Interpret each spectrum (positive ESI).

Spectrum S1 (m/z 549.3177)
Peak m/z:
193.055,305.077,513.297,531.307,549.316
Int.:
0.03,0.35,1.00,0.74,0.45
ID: Mass differences fit H2O to 531.307, 2 H2O to 513.297. Tentative formulas, best first: C30H49N2O3S2+ (score 0.48, explains 94%). Elutes at 7.0 min.

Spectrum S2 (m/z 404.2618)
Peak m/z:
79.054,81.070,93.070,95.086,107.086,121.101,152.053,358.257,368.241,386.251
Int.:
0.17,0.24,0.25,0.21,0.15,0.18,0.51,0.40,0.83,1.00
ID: Best ion formula, uncertain: C24H38NO2S+. (p = 0.74). Elutes at 7.1 min.
Peak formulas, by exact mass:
- 386.251: C24H36NOS+ (loss of H2O)
- 368.241: C24H34NS+ (loss of 2 H2O)
- 358.257: C23H36NS+ (loss of CH2O2)
- 152.053: C8H10NS+
- 121.101: C9H13+
- 107.086: C8H11+
- 95.086: C7H11+
- 93.070: C7H9+
- 81.070: C6H9+
- 79.054: C6H7+

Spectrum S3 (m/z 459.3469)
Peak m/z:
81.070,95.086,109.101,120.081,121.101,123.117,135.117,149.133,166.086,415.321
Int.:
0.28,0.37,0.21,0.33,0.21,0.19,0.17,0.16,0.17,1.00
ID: By mass alone: 149.133 C11H17+, 135.117 C10H15+, 123.117 C9H15+, 121.101 C9H13+, 120.081 C8H10N+, 109.101 C8H13+, 95.086 C7H11+, 81.070 C6H9+. Possible markers: 120.081 (phenylalanine immonium). Elutes at 7.2 min.

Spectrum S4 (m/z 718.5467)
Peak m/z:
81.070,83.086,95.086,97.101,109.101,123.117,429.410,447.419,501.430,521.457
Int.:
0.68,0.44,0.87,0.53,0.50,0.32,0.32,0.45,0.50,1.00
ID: By mass alone: 123.117 C9H15+, 109.101 C8H13+, 97.101 C7H13+, 95.086 C7H11+, 83.086 C6H11+, 81.070 C6H9+. Elutes at 7.2 min.

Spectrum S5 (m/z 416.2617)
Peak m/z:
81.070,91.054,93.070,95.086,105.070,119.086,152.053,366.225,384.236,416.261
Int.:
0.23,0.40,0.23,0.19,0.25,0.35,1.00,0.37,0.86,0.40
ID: Mass differences fit CH4O to 384.236. Tentative formulas, best first: C25H38NO2S+ (score 0.88, explains 100%). If right, neutral C25H37NO2S, [M+H]+. If C25H38NO2S+: main product ions: 384.236 C24H34NOS+, 366.225 C24H32NS+, 152.053 C8H10NS+, 119.086 C9H11+, 105.070 C8H9+, 95.086 C7H11+, 93.070 C7H9+, 91.054 C7H7+, 81.070 C6H9+. Elutes at 7.2 min.

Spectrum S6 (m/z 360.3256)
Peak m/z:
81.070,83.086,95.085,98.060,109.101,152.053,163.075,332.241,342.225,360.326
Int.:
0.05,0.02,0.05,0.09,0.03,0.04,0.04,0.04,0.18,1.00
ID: Best ion formula, uncertain: C24H42NO+. This spectrum alone may not be enough to confirm it. Elutes at 7.3 min.

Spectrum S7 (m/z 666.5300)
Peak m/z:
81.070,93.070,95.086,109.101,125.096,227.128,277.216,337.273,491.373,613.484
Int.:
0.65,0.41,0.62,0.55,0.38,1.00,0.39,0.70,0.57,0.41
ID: Best ion formula, uncertain: C39H72NO7+. Elutes at 7.4 min.
Peak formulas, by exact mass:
- 613.484: C39H65O5+ (loss of 2 H2O + NH3)
- 491.373: C30H51O5+
- 337.273: C21H37O3+
- 277.216: C18H29O2+
- 227.128: C12H19O4+
- 125.096: C8H13O+
- 109.101: C8H13+
- 95.086: C7H11+
- 93.070: C7H9+
- 81.070: C6H9+

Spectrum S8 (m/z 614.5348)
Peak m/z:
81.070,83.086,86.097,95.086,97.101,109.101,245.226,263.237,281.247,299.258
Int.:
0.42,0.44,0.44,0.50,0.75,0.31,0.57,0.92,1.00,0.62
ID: Best ion formula, uncertain: C36H72NO6+. (p = 0.62). Elutes at 7.4 min.
Peak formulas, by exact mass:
- 299.258: C18H35O3+
- 281.247: C18H33O2+
- 263.237: C18H31O+
- 245.226: C18H29+
- 109.101: C8H13+
- 97.101: C7H13+
- 95.086: C7H11+
- 83.086: C6H11+
- 81.070: C6H9+

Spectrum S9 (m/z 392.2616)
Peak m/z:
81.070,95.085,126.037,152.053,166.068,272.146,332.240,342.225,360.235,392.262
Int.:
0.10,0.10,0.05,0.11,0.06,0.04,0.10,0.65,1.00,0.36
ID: Best ion formula, uncertain: C23H38NO2S+. (p = 0.51). Elutes at 7.4 min.
Peak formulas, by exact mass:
- 392.262: C23H38NO2S+ (precursor)
- 360.235: C22H34NOS+ (loss of CH4O)
- 342.225: C22H32NS+ (loss of CH6O2)
- 332.240: C21H34NS+ (loss of C2H4O2)
- 166.068: C9H12NS+
- 152.053: C8H10NS+
- 126.037: C6H8NS+
- 95.085: C7H11+
- 81.070: C6H9+

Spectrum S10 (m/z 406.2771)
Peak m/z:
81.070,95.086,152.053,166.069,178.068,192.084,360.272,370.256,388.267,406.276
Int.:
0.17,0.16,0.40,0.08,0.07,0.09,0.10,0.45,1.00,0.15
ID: Best ion formula, uncertain: C24H40NO2S+. (p = 0.76). Elutes at 7.4 min.
Peak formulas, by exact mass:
- 406.276: C24H40NO2S+ (precursor)
- 388.267: C24H38NOS+ (loss of H2O)
- 370.256: C24H36NS+ (loss of 2 H2O)
- 360.272: C23H38NS+ (loss of CH2O2)
- 192.084: C11H14NS+
- 178.068: C10H12NS+
- 166.069: C9H12NS+
- 152.053: C8H10NS+
- 95.086: C7H11+
- 81.070: C6H9+

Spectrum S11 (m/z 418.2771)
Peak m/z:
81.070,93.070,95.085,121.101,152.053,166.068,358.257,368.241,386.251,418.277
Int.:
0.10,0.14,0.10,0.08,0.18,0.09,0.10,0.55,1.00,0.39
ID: Mass differences fit CH4O to 386.251, C2H4O2 to 358.257. Tentative formulas, best first: C25H40NO2S+ (score 0.85, explains 100%). If right, neutral C25H39NO2S, [M+H]+. If C25H40NO2S+: fragment formulas: 386.251 C24H36NOS+, 368.241 C24H34NS+, 358.257 C23H36NS+, 166.068 C9H12NS+, 152.053 C8H10NS+, 121.101 C9H13+, 95.085 C7H11+, 93.070 C7H9+, 81.070 C6H9+. Elutes at 7.4 min.

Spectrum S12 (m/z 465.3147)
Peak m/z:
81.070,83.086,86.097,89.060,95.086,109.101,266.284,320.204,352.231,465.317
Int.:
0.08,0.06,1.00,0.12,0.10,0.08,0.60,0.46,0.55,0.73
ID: Tentative formulas, best first: C26H45N2O3S+ (score 0.68, explains 94%). If right, neutral C26H44N2O3S, [M+H]+. If C26H45N2O3S+: fragment formulas: 352.231 C20H34NO2S+, 320.204 C19H30NOS+, 266.284 C18H36N+, 109.101 C8H13+, 95.086 C7H11+, 86.097 C5H12N+, 83.086 C6H11+, 81.070 C6H9+. Elutes at 7.5 min.

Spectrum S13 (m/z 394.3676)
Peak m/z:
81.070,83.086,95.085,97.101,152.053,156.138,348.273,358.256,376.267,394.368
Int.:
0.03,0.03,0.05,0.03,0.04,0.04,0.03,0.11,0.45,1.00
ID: Best ion formula, uncertain: C25H48NO2+. Another ion of the same compound would help confirm this. Elutes at 7.5 min.

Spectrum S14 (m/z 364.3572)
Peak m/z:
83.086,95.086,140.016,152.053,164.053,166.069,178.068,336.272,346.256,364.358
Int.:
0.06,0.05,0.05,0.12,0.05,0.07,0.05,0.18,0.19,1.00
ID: By mass alone: 95.086 C7H11+, 83.086 C6H11+. Elutes at 7.5 min.

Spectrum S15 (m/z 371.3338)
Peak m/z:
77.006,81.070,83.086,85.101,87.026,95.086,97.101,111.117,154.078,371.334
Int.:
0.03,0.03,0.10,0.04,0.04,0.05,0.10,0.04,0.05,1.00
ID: Best ion formula, uncertain: C23H47OS+. (p = 0.59). Elutes at 7.6 min.
Peak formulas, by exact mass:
- 371.334: C23H47OS+ (precursor)
- 111.117: C8H15+
- 97.101: C7H13+
- 95.086: C7H11+
- 87.026: C4H7S+
- 85.101: C6H13+
- 83.086: C6H11+
- 81.070: C6H9+
- 77.006: C2H5OS+

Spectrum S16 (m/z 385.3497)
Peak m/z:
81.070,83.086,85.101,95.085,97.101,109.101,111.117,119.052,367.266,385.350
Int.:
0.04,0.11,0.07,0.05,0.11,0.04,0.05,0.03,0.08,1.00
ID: Best ion formula, uncertain: C24H49OS+. (p = 0.73). Elutes at 7.6 min.
Peak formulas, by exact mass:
- 385.350: C24H49OS+ (precursor)
- 119.052: C5H11OS+
- 111.117: C8H15+
- 109.101: C8H13+
- 97.101: C7H13+
- 95.085: C7H11+
- 85.101: C6H13+
- 83.086: C6H11+
- 81.070: C6H9+

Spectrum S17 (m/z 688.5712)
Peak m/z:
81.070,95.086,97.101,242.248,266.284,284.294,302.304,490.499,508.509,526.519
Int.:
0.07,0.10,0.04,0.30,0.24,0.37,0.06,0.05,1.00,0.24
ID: A weak lead: HexCer 33:0;O2, C39H77NO8, [M+H]+. (p = 0.60). Elutes at 7.6 min.
Peak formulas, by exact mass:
- 526.519: C33H68NO3+
- 508.509: C33H66NO2+
- 490.499: C33H64NO+
- 302.304: C18H40NO2+
- 284.294: C18H38NO+
- 266.284: C18H36N+
- 242.248: C15H32NO+
- 97.101: C7H13+
- 95.086: C7H11+
- 81.070: C6H9+

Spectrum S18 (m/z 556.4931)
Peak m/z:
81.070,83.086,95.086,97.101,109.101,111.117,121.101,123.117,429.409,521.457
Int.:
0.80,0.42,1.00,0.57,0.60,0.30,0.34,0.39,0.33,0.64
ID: Best ion formula, uncertain: C33H66NO5+. Elutes at 7.6 min.
Peak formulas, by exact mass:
- 521.457: C33H61O4+ (loss of H2O + NH3)
- 429.409: C30H53O+
- 123.117: C9H15+
- 121.101: C9H13+
- 111.117: C8H15+
- 109.101: C8H13+
- 97.101: C7H13+
- 95.086: C7H11+
- 83.086: C6H11+
- 81.070: C6H9+

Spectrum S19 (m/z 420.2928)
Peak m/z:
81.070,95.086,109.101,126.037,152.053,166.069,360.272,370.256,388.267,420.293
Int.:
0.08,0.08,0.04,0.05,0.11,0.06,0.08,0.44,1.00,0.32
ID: Mass differences fit CH4O to 388.267. Tentative formulas, best first: C25H42NO2S+ (score 0.88, explains 95%). If right, neutral C25H41NO2S, [M+H]+. If C25H42NO2S+: fragments: 388.267 C24H38NOS+, 370.256 C24H36NS+, 360.272 C23H38NS+, 166.069 C9H12NS+, 152.053 C8H10NS+, 126.037 C6H8NS+, 95.086 C7H11+, 81.070 C6H9+. Elutes at 7.7 min.

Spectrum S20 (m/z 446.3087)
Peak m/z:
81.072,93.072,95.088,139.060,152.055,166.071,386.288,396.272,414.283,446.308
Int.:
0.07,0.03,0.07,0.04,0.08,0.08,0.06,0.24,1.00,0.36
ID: Best ion formula, uncertain: C27H44NO2S+. (p = 0.80). Elutes at 7.8 min.
Peak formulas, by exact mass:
- 446.308: C27H44NO2S+ (precursor)
- 414.283: C26H40NOS+ (loss of CH4O)
- 396.272: C26H38NS+ (loss of CH6O2)
- 386.288: C25H40NS+ (loss of C2H4O2)

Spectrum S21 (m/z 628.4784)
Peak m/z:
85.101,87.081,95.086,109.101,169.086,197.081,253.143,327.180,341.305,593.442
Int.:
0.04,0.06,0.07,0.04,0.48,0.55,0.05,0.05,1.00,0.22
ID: C35H66NO8+; most likely C35H62O8 as [M+NH4]+. No structure assigned. Likely class: Glycerolipids. (p = 0.88). Elutes at 7.9 min.
Peak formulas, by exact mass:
- 593.442: C35H61O7+ (loss of H2O + NH3)
- 341.305: C21H41O3+
- 327.180: C17H27O6+
- 253.143: C14H21O4+
- 197.081: C10H13O4+
- 169.086: C9H13O3+
- 95.086: C7H11+
- 87.081: C5H11O+

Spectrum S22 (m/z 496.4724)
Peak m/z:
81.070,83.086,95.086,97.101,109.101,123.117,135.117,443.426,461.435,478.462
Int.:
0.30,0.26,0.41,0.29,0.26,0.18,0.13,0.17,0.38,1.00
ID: Tentatively 31-amino-31-oxohentriacontanoic acid, NC(=O)CCCCCCCCCCCCCCCCCCCCCCCCCCCCCC(=O)O or a related isomer (C31H61NO3, [M+H]+). Likely class: Fatty Acyls. (p = 0.67). Elutes at 7.9 min.
Ranked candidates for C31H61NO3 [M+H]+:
- 31-amino-31-oxohentriacontanoic acid, NC(=O)CCCCCCCCCCCCCCCCCCCCCCCCCCCCCC(=O)O: 0.67
- other: 0.33
Peak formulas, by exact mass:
- 478.462: C31H60NO2+ (loss of H2O)
- 461.435: C31H57O2+ (loss of H2O + NH3)
- 443.426: C31H55O+ (loss of 2 H2O + NH3)
- 135.117: C10H15+
- 123.117: C9H15+
- 109.101: C8H13+
- 97.101: C7H13+
- 95.086: C7H11+
- 83.086: C6H11+
- 81.070: C6H9+

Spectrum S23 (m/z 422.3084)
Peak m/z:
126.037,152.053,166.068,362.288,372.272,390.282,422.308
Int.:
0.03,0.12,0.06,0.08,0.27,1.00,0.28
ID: Best ion formula, uncertain: C25H44NO2S+. (p = 0.57). Elutes at 8.0 min.
Peak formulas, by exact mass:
- 422.308: C25H44NO2S+ (precursor)
- 390.282: C24H40NOS+ (loss of CH4O)
- 372.272: C24H38NS+ (loss of CH6O2)
- 362.288: C23H40NS+ (loss of C2H4O2)
- 166.068: C9H12NS+
- 152.053: C8H10NS+

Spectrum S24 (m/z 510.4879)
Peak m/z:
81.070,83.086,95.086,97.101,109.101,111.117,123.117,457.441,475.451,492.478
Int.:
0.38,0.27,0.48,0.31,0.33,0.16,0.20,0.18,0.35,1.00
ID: Tentatively 32-amino-32-oxodotriacontanoic acid, NC(=O)CCCCCCCCCCCCCCCCCCCCCCCCCCCCCCC(=O)O or a related isomer (C32H63NO3, [M+H]+). (p = 0.63). Elutes at 8.2 min.
Ranked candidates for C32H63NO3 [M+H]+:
- 32-amino-32-oxodotriacontanoic acid, NC(=O)CCCCCCCCCCCCCCCCCCCCCCCCCCCCCCC(=O)O: 0.63
- other: 0.37
Peak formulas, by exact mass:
- 492.478: C32H62NO2+ (loss of H2O)
- 475.451: C32H59O2+ (loss of H2O + NH3)
- 457.441: C32H57O+ (loss of 2 H2O + NH3)
- 123.117: C9H15+
- 111.117: C8H15+
- 109.101: C8H13+
- 97.101: C7H13+
- 95.086: C7H11+
- 83.086: C6H11+
- 81.070: C6H9+

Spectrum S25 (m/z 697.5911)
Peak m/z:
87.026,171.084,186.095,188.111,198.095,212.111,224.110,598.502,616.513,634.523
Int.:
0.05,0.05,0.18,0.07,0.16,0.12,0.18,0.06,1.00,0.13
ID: Tentative formulas, best first: C41H81N2O4S+ (score 0.23, explains 96%). Elutes at 8.2 min.

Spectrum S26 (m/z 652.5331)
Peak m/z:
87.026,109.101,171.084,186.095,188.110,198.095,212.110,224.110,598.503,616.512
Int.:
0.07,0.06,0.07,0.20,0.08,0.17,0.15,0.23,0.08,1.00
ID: Mass differences fit 2 H2O to 616.512. By mass alone: 109.101 C8H13+. Tentative formulas, best first: C39H74NO4S+ (score 0.40, explains 100%). Elutes at 8.2 min.

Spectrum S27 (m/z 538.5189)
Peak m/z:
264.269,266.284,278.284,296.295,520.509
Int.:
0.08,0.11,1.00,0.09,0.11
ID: A weak lead: Cer 34:1;O2, C34H67NO3, [M+H]+. (p = 0.59). Elutes at 8.3 min.
Peak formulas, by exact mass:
- 520.509: C34H66NO2+ (loss of H2O)
- 296.295: C19H38NO+
- 278.284: C19H36N+
- 266.284: C18H36N+
- 264.269: C18H34N+

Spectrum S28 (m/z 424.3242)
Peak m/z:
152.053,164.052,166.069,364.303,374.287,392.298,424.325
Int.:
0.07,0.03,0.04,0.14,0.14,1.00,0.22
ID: Best ion formula, uncertain: C25H46NO2S+. (p = 0.65). Elutes at 8.5 min.
Peak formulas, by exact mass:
- 424.325: C25H46NO2S+ (precursor)
- 392.298: C24H42NOS+ (loss of CH4O)
- 374.287: C24H40NS+ (loss of CH6O2)
- 364.303: C23H42NS+ (loss of C2H4O2)
- 152.053: C8H10NS+

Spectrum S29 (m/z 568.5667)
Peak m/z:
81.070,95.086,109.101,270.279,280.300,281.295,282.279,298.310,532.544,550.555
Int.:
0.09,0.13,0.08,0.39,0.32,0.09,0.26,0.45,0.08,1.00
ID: A weak lead: Cer 36:0;O2, C36H73NO3, [M+H]+. (p = 0.67). Elutes at 9.3 min.
Peak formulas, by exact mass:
- 550.555: C36H72NO2+ (loss of H2O)
- 532.544: C36H70NO+ (loss of 2 H2O)
- 298.310: C19H40NO+
- 282.279: C18H36NO+
- 280.300: C19H38N+
- 270.279: C17H36NO+
- 109.101: C8H13+
- 95.086: C7H11+
- 81.070: C6H9+

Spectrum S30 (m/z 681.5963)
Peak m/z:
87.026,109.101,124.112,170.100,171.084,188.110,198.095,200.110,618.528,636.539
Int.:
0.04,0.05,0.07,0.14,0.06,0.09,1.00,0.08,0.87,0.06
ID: Tentative formulas, best first: C41H81N2O3S+ (score 0.82, explains 100%). If right, neutral C41H80N2O3S, [M+H]+. If C41H81N2O3S+: main product ions: 636.539 C39H74NO3S+, 618.528 C39H72NO2S+, 200.110 C10H18NOS+, 198.095 C10H16NOS+, 188.110 C9H18NOS+, 171.084 C9H15OS+, 170.100 C9H16NS+, 124.112 C8H14N+, 109.101 C8H13+, 87.026 C4H7S+. Elutes at 9.5 min.

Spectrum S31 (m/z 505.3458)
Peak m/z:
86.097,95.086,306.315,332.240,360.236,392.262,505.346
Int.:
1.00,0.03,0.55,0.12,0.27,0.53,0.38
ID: Best ion formula, uncertain: C29H49N2O3S+. (p = 0.65). Elutes at 9.7 min.
Peak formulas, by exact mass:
- 505.346: C29H49N2O3S+ (precursor)
- 392.262: C23H38NO2S+
- 360.236: C22H34NOS+
- 332.240: C21H34NS+
- 306.315: C21H40N+
- 86.097: C5H12N+

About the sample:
Sample origin: Homo sapiens
MS platform: Q Exactive
Clinical group: no disease reported
Method: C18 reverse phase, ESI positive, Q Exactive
Extract: methanol-water (1:1)
Material: tooth powder
Data set: phase2 1000 teeth
Accession: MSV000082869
